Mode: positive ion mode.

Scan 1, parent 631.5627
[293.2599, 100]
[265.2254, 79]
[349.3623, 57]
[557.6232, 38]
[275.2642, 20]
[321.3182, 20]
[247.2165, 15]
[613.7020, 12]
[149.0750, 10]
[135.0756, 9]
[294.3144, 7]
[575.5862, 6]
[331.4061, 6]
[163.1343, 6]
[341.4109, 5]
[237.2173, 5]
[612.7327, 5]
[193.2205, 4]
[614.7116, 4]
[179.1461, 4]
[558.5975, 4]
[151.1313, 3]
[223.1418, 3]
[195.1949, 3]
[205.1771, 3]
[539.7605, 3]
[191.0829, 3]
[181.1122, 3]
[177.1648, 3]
Ion formula probably C41H75O4+. A better scan would help confirm this. Observed at 59.2 min.

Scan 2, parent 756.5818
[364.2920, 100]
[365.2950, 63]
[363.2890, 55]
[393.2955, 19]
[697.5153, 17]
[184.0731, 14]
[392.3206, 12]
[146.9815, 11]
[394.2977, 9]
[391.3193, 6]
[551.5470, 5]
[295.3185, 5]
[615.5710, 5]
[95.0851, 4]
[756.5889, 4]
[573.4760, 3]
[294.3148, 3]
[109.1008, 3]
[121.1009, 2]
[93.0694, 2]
No formula scored well. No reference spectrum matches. Observed at 59.4 min.

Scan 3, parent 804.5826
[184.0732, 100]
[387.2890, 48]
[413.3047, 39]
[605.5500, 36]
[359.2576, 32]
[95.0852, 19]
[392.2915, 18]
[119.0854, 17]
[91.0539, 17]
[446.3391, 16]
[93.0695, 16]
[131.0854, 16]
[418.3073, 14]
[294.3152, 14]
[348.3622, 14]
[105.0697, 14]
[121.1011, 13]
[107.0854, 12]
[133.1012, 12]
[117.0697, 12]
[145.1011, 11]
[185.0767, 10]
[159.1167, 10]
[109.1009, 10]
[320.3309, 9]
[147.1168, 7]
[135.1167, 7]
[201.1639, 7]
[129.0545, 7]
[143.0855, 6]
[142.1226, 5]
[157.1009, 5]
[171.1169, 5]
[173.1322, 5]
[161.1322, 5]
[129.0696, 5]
Small ions: 173.1322 C13H17+, 171.1169 C13H15+, 161.1322 C12H17+, 159.1167 C12H15+, 157.1009 C12H13+, 147.1168 C11H15+, 145.1011 C11H13+, 143.0855 C11H11+, 142.1226 C8H16NO+, 135.1167 C10H15+, 133.1012 C10H13+, 131.0854 C10H11+, 129.0545 C6H9O3+, 121.1011 C9H13+, 119.0854 C9H11+, 117.0697 C9H9+, 109.1009 C8H13+, 107.0854 C8H11+, 105.0697 C8H9+, 95.0852 C7H11+, 93.0695 C7H9+, 91.0539 C7H7+. No formula scored well. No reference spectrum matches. Observed at 59.6 min.

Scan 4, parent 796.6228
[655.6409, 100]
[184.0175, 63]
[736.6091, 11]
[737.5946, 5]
Ion formula probably C46H87NO7P+. A better scan would help confirm this. Observed at 58.9 min.

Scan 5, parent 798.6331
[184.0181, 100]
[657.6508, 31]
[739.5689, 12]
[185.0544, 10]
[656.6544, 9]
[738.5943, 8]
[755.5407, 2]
Ion formula probably C46H89NO7P+. A better scan would help confirm this. Much of the strong signal is not assigned to this ion. Observed at 59.5 min.

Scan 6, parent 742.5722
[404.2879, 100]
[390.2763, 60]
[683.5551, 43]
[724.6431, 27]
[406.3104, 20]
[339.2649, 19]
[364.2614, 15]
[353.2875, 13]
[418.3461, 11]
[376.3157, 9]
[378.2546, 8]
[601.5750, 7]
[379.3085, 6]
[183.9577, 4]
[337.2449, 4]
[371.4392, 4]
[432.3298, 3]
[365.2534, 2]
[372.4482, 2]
Ion formula C42H81NO7P+; adduct and structure open. A better scan would help confirm this. Observed at 59.7 min.

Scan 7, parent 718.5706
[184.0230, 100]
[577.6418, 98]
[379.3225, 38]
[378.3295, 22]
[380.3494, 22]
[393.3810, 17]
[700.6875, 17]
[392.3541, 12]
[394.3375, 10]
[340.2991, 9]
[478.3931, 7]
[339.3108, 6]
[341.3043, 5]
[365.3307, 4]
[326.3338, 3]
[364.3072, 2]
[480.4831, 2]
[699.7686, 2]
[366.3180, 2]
Ion formula probably C40H81NO7P+. A better scan would help confirm this. Observed at 59.5 min.

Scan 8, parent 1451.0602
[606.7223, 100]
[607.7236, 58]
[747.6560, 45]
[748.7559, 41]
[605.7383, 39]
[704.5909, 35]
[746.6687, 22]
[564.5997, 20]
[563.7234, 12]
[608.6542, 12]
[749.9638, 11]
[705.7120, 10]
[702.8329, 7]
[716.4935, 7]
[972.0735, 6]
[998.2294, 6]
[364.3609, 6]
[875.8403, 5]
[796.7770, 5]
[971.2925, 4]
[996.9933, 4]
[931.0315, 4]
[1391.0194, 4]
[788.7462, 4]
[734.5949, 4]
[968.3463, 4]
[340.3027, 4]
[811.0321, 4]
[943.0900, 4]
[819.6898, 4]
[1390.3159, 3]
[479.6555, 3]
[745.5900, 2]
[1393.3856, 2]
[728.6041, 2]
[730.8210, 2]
Ion formula probably C79H154NO17P2+. A better scan would help confirm this. Much of the strong signal is not assigned to this ion. Observed at 58.9 min.

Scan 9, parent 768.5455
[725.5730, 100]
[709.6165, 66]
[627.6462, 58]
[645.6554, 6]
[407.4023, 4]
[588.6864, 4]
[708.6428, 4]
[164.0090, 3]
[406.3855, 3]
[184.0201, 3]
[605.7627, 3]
Ion formula probably C41H80NNaO8P+. A better scan would help confirm this. Much of the strong signal is not assigned to this ion. Observed at 59.2 min.

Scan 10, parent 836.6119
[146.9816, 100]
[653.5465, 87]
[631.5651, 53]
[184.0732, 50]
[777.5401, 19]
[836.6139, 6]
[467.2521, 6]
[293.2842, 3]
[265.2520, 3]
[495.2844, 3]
Ion C46H88NNaO8P+, likely [M+Na]+ of C46H88NO8P; structure open. Class: Glycerophospholipids. A better scan would help confirm this. Observed at 59.2 min.
Assigned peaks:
m/z 146.9816 C2H5NaO4P+
m/z 467.2521 C23H41NaO6P+
m/z 777.5401 C43H79NaO8P+ (loss of C3H9N)
m/z 836.6139 C46H88NNaO8P+ precursor

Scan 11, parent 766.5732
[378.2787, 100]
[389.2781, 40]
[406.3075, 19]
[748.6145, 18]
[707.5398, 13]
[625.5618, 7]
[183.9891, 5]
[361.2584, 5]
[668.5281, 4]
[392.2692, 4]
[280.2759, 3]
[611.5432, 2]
Ion formula probably C44H81NO7P+. Class: Glycerophospholipids. Observed at 58.9 min.
Assigned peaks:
m/z 378.2787 C26H36NO+
m/z 406.3075 C21H45NO4P+

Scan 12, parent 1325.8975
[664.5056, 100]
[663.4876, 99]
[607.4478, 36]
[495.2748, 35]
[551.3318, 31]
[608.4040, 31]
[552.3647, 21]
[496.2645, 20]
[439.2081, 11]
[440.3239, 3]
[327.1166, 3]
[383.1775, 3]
Ion formula probably C84H127O8P2+. Another ion of the same compound would help confirm this. Much of the strong signal is not assigned to this ion. Observed at 58.8 min.

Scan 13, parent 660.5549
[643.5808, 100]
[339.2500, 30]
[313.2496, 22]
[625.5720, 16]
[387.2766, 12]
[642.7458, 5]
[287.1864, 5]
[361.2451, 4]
Ion formula probably C41H74NO5+. Much of the strong signal is not assigned to this ion. Observed at 59.3 min.

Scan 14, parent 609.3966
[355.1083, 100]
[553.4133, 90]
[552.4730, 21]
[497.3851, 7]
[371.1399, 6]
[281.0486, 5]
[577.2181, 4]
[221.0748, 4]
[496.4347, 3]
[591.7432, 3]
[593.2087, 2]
Ion formula probably C38H56O4P+. The selected precursor is its M+2 isotope peak. Observed at 58.9 min.

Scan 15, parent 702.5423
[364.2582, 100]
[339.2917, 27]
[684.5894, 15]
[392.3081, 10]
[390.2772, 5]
Ion formula C39H77NO7P+; adduct and structure open. Observed at 59.0 min.

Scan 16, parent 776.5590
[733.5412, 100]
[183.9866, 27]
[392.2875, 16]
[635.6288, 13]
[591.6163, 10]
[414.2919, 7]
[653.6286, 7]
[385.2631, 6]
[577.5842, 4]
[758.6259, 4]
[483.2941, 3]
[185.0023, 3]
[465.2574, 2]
Ion formula probably C45H79NO7P+. A better scan would help confirm this. Observed at 59.6 min.
Assigned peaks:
m/z 733.5412 C43H76NO6P+•

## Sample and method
Organism or sample type: Homo sapiens
Mass spectrometer: LTQ Orbitrap Velos
Sample metadata: treatment: icMERS-CoV infection; method: lipidomics, positive mode; material: Calu-3 2B4 cells; time: 0 hours
Dataset: Human Calu-3 cell lipidome response to an icMERS coronavirus
Keywords: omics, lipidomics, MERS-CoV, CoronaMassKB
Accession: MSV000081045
